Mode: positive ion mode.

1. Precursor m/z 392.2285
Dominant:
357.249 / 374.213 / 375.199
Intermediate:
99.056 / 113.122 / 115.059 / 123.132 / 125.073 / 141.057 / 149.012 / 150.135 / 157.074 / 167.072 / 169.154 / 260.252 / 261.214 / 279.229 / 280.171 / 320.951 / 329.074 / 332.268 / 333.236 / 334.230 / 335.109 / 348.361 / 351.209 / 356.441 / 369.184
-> Fragments with one fitting formula: 99.056 C4H7N2O+. RT 148 s.

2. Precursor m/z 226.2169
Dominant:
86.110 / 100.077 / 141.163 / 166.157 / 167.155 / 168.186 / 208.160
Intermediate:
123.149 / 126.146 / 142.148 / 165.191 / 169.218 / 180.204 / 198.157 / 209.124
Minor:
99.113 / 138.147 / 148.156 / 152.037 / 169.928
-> Fragments with one fitting formula: 167.155 C10H19N2+, 141.163 C10H21+. RT 323 s.

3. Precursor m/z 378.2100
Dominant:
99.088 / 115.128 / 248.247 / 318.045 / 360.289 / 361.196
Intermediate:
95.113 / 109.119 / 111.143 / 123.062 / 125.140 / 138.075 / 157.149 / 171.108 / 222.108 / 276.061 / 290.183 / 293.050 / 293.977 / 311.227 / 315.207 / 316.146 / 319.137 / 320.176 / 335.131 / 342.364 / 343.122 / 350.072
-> Mass differences fit C3H9N to 319.137. RT 599 s.

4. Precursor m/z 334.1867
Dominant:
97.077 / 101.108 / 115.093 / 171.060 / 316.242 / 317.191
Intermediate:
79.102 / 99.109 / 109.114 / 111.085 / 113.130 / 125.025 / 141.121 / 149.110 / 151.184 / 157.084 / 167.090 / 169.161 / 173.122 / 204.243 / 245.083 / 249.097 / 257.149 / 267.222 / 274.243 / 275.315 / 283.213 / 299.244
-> Fragments with one fitting formula: 101.108 C5H13N2+, 97.077 C5H9N2+. RT 850 s.

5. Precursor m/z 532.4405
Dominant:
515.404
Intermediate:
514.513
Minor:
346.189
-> Candidate ion formulas, none certain: C30H62NO4S+ (43% of fragment height). RT 1265 s.

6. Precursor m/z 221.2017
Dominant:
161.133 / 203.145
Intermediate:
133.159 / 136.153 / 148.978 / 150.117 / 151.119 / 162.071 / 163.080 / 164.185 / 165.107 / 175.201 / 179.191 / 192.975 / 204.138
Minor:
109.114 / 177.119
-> Mass differences fit C2H2O to 179.191. Fragments with one fitting formula: 161.133 C12H17+. RT 1306 s.

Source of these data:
Mass spectrometer: LTQ Velos ETD
Method: lipidomics LC-MS/MS positive mode
Run type: blank
Study: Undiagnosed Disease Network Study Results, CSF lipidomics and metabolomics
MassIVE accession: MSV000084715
